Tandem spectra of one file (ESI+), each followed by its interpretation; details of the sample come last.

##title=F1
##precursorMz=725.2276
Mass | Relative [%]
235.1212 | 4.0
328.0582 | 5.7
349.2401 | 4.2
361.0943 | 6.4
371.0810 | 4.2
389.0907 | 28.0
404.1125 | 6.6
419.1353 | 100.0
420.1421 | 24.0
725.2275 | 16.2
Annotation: [M+H]+ of C33H40O18; a weak lead is Natsudaidain 3-(4-O-3-hydroxy-3-methylglutaroylglucoside), COc1ccc(-c2oc3c(OC)c(OC)c(OC)c(OC)c3c(=O)c2OC2OC(CO)C(OC(=O)CC(C)(O)CC(=O)O)C(O)C2O)cc1OC or something close to it. Likely class: Flavonoids. Estimated probability 0.52. Observed at 4.1 min.
Peak formulas, by exact mass: 725.2275: precursor | 389.0907: C12H21O14+ | 361.0943: C11H21O13+
Chance of each structure for C33H40O18 [M+H]+: Natsudaidain 3-(4-O-3-hydroxy-3-methylglutaroylglucoside), COc1ccc(-c2oc3c(OC)c(OC)c(OC)c(OC)c3c(=O)c2OC2OC(CO)C(OC(=O)CC(C)(O)CC(=O)O)C(O)C2O)cc1OC (43%) | COc1ccc(-c2oc3c(OC)c(OC)c(OC)c(OC)c3c(=O)c2OC2OC(COC(=O)CC(C)(O)CC(=O)O)C(O)C(O)C2O)cc1OC (36%) | other (21%)

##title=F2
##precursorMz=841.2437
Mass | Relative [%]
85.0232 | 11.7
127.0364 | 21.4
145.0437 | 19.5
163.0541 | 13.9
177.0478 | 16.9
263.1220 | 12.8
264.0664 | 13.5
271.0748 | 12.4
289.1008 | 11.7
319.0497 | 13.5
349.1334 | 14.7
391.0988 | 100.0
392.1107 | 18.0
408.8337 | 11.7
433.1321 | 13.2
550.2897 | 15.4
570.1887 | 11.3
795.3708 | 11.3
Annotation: Ion formula probably C37H45O22+. This scan alone may not settle the call. Estimated probability 0.79. Observed at 4.1 min.
Peak formulas, by exact mass: 433.1321: C18H25O12+ | 349.1334: C11H25O12+ | 319.0497: C8H15O13+ | 289.1008: C23H13+ | 271.0748: C19H11O2+ | 163.0541: C13H7+

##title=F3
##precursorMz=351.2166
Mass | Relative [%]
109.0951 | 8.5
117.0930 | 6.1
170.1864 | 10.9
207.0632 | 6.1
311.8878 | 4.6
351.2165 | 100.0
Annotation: Ion formula probably C20H31O5+. Observed at 4.1 min.

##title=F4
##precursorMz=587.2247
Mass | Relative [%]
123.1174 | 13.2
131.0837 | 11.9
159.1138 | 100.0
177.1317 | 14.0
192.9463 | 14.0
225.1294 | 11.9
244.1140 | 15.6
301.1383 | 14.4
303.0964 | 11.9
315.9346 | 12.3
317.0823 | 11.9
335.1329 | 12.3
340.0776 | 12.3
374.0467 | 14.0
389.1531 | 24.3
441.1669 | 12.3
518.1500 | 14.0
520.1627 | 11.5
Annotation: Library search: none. No formula scored well. Losses from the precursor: C6H10O4 to 441.1669. Fragments with one fitting formula: 123.1174 C9H15+. Observed at 4.2 min.

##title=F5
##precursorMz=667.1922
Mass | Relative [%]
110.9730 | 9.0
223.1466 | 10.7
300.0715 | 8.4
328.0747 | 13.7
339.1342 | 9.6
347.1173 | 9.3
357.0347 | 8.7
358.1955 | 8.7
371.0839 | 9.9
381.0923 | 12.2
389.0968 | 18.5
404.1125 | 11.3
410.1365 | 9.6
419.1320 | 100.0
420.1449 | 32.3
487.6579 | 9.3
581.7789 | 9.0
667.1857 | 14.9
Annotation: Ion formula probably C30H35O17+. This scan alone may not settle the call. Estimated probability 0.79. Observed at 4.2 min.
Peak formulas, by exact mass: 667.1857: precursor | 419.1320: C21H23O9+ | 381.0923: C21H17O7+ | 371.0839: C12H19O13+ | 347.1173: C11H23O12+ | 339.1342: C24H19O2+ | 223.1466: C17H19+

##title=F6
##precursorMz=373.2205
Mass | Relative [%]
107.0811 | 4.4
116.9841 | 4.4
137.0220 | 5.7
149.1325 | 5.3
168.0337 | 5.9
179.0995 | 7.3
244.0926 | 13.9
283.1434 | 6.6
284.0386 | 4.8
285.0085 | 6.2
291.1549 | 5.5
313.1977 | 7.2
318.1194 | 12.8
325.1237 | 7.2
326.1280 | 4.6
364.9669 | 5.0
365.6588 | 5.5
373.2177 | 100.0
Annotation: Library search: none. No formula scored well. Losses from the precursor: C2H4O2 to 313.1977. Fragments with one fitting formula: 149.1325 C11H17+. Observed at 4.2 min.

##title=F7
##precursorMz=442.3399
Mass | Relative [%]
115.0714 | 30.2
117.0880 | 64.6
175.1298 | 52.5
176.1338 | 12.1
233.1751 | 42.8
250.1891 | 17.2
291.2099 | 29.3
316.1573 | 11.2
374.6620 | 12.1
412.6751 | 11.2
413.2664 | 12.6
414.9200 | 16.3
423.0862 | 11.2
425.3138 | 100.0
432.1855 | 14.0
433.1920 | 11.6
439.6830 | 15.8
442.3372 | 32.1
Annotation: Ion formula probably C21H48NO8+. This ion alone may not settle the call. Much of the strong signal is not assigned to this ion. Observed at 4.2 min.

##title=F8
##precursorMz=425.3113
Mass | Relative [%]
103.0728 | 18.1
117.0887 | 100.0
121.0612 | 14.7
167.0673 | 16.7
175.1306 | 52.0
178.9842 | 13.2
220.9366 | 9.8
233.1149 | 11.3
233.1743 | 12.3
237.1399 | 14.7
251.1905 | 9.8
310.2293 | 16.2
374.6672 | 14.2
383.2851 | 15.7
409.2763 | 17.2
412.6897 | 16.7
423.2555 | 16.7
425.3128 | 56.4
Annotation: Ion formula probably C21H45O8+. Much of the strong signal is not assigned to this ion. Observed at 4.2 min.

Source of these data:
Organism or sample type: Citrus sinensis
Instrument: maXis 4G
Material: leaf
Extract: ethanol (100%)
Project: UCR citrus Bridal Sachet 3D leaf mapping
Keywords: citrus, orange, HLB, greening, leaf
Accession: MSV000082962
